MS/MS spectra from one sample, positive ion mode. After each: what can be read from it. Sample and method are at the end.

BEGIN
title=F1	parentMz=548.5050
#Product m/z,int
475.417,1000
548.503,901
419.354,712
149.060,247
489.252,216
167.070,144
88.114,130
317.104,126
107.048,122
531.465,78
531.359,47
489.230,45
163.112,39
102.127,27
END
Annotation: [M+NH4]+ of C35H62O3; probably Irganox 1076, CCCCCCCCCCCCCCCCCCOC(=O)CCc1cc(C(C)(C)C)c(O)c(C(C)(C)C)c1 or a near isomer. (p = 0.87). RT = 852 s.
Assigned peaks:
  548.503 = C35H66NO3+ (precursor)
  475.417 = C31H55O3+
  419.354 = C27H47O3+
  167.070 = C9H11O3+
  149.060 = C9H9O2+
  107.048 = C7H7O+
Chance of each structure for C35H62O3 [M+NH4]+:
  Irganox 1076, CCCCCCCCCCCCCCCCCCOC(=O)CCc1cc(C(C)(C)C)c(O)c(C(C)(C)C)c1 0.40
  other 0.60

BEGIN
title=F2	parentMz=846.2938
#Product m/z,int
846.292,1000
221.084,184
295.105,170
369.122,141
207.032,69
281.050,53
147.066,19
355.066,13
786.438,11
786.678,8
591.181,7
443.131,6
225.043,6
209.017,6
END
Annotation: Likely siloxane background ion. (p = 0.95). RT = 563 s

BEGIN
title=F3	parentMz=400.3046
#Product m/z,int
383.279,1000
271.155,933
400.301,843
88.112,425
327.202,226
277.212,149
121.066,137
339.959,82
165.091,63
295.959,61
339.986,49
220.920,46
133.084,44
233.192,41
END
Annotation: Tentative formulas, best first: C22H42NO5+ 0.88. If C22H42NO5+: assigned ions: 383.279 C22H39O5+, 271.155 C14H23O5+, 165.091 C10H13O2+. Precursor loses NH3 to 383.279. RT = 482 s

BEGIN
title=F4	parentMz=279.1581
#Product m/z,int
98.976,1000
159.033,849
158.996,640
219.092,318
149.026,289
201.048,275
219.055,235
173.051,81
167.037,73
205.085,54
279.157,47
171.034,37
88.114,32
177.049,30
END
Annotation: Reads as calcium adduct ion (CaC10H27N2O4+). (p = 0.73). RT = 484 s

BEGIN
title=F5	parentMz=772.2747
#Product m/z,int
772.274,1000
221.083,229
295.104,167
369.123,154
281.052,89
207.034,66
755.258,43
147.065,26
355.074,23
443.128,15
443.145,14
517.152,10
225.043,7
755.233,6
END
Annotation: Likely siloxane background ion. (p = 0.95). RT = 543 s

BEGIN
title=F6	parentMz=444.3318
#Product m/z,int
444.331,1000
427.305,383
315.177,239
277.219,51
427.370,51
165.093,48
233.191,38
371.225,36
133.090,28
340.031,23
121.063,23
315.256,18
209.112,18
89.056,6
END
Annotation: Ion formula C24H46NO6+; adduct and structure open. This scan alone may not settle the call. RT = 461 s

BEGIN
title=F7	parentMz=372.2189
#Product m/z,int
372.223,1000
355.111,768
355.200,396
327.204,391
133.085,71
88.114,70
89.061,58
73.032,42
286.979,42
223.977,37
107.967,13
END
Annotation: Ion formula probably C15H34NO9+. This scan alone may not settle the call. RT = 767 s

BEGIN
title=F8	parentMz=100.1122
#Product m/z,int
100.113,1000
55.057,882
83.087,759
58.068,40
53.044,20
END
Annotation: Ion formula C6H14N+; adduct and structure open. RT = 471 s

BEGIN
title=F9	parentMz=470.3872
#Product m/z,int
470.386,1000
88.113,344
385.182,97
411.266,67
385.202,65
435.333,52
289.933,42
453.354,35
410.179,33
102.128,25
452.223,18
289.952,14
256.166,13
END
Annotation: Small ions: 102.128 C6H16N+, 88.113 C5H14N+. RT = 707 s

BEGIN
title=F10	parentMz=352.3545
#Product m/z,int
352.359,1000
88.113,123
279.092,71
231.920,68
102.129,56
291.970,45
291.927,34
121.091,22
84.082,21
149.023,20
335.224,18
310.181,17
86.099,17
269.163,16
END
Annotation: Small ions: 102.129 C6H16N+, 88.113 C5H14N+. RT = 686 s

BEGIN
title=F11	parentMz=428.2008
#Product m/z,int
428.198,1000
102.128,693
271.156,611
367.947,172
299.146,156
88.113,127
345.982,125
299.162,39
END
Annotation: Small ions: 102.128 C6H16N+, 88.113 C5H14N+. RT = 764 s

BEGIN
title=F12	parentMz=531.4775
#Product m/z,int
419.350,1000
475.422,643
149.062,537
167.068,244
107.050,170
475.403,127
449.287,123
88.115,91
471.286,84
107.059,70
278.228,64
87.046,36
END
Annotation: Ion formula C35H63O3+; adduct and structure open. This scan alone may not settle the call. RT = 492 s

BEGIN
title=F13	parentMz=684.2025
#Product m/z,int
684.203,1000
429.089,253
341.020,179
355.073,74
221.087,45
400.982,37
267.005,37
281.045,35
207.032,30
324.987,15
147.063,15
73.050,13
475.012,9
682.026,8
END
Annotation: Likely siloxane background ion. (p = 0.95). RT = 486 s

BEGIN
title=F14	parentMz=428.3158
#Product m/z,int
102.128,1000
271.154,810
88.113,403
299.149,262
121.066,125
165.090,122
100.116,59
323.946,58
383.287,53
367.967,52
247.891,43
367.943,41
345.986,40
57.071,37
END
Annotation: Small ions: 121.066 C8H9O+, 102.128 C6H16N+, 88.113 C5H14N+. RT = 788 s

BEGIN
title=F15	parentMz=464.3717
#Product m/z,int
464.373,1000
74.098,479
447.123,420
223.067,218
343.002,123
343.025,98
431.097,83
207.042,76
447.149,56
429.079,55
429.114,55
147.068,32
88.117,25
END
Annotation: Ion formula probably C28H50NO4+. This scan alone may not settle the call. RT = 478 s

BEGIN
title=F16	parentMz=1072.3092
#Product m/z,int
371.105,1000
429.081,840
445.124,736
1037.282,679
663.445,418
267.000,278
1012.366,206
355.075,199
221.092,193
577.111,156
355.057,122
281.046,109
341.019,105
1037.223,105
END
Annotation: Likely siloxane background ion. This scan alone may not settle the call. (p = 0.93). RT = 463 s

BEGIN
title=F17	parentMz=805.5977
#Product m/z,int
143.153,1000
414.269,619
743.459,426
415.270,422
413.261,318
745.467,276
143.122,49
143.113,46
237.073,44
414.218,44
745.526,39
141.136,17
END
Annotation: Ion formula probably C47H83NO7P+. The selected precursor is its M+1 isotope peak. RT = 461 s

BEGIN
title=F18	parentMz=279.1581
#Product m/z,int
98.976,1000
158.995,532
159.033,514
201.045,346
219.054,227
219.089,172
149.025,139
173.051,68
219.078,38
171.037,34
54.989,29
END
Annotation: Reads as calcium adduct ion (CaC10H27N2O4+). (p = 0.73). RT = 454 s

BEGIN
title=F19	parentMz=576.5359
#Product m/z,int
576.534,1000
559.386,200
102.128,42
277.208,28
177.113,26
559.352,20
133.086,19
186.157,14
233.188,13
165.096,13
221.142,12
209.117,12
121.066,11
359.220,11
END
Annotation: Small ions: 121.066 C8H9O+, 102.128 C6H16N+. RT = 492 s

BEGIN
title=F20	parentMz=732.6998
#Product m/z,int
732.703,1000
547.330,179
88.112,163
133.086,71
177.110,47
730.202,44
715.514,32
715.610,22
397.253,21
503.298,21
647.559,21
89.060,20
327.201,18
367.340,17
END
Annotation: Small ions: 89.060 C4H9O2+, 88.112 C5H14N+. RT = 561 s

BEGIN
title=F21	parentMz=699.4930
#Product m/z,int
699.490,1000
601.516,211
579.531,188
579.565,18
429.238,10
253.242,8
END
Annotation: Likely formula C37H73O8P ([M+Na]+, ion C37H73NaO8P+). (p = 0.80). RT = 455 s.
Assigned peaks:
  699.490 = C37H73NaO8P+ (precursor)
  601.516 = C37H70NaO4+
  579.531 = C35H72NaO4+
  429.238 = C20H39NaO6P+

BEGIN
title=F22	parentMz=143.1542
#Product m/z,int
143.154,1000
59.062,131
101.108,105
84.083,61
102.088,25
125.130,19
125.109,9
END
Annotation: Likely formula C8H18N2 ([M+H]+, ion C8H19N2+). RT = 479 s

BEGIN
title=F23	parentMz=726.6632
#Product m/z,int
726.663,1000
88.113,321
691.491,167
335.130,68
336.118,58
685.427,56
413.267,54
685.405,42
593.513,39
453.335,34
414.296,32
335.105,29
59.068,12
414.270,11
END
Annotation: Ion formula probably C44H88NO6+. This scan alone may not settle the call. RT = 523 s

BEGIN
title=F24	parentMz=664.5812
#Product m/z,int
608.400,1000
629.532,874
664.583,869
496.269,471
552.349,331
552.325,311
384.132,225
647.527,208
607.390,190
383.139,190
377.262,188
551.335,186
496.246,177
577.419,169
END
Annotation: Ion formula probably C41H78NO5+. This scan alone may not settle the call. RT = 493 s

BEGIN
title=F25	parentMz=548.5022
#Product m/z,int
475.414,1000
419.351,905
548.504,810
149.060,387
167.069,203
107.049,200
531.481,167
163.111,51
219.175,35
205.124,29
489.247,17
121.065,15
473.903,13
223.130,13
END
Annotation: [M+NH4]+ of C35H62O3; probably Irganox 1076, CCCCCCCCCCCCCCCCCCOC(=O)CCc1cc(C(C)(C)C)c(O)c(C(C)(C)C)c1 or a near isomer. (p = 0.87). RT = 495 s.
Assigned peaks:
  548.504 = C35H66NO3+ (precursor)
  531.481 = C35H63O3+
  475.414 = C31H55O3+
  419.351 = C27H47O3+
  167.069 = C9H11O3+
  163.111 = C11H15O+
  149.060 = C9H9O2+
  107.049 = C7H7O+
Chance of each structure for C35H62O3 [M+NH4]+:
  Irganox 1076, CCCCCCCCCCCCCCCCCCOC(=O)CCc1cc(C(C)(C)C)c(O)c(C(C)(C)C)c1 0.43
  octadecyl 3-(2,3-ditert-butyl-4-hydroxyphenyl)propanoate, CCCCCCCCCCCCCCCCCCOC(=O)CCc1ccc(O)c(C(C)(C)C)c1C(C)(C)C 0.03
  other 0.54

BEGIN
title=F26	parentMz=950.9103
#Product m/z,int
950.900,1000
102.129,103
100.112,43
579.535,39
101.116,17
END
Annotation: Ion formula probably C60H120NO6+. This scan alone may not settle the call. RT = 656 s

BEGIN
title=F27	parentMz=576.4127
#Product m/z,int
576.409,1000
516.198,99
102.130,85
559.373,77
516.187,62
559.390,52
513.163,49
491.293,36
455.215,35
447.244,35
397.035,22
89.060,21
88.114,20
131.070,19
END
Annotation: Precursor loses NH3 to 559.390. Small ions: 89.060 C4H9O2+. RT = 751 s

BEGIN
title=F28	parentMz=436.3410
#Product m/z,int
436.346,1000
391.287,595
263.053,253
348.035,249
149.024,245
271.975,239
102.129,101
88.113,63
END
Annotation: Precursor loses C2H7N to 391.287. Small ions: 102.129 C6H16N+, 88.113 C5H14N+. RT = 791 s

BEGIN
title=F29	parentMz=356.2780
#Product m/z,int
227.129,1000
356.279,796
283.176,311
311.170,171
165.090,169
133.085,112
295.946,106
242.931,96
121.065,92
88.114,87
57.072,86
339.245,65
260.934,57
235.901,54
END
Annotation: [M+NH4]+ of C20H34O4; a weak lead is CC(C)(C)CC(C)(C)c1ccc(OCCOCCOCCO)cc1 or something close to it. (p = 0.52). RT = 675 s.
Assigned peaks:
  356.279 = C20H38NO4+ (precursor)
  227.129 = C12H19O4+
  121.065 = C8H9O+
Chance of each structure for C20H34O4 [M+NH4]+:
  CC(C)(C)CC(C)(C)c1ccc(OCCOCCOCCO)cc1 0.40
  other 0.60

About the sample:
Sample metadata: run type: standard; material: lipid standards; method: QTOF positive mode
Project: Metabolomics Workbench ST000777 - GNPS - Metabolic Adaptations to Chronic and Acute Exercise in Overweight Adults (ATX-Study) preliminary data
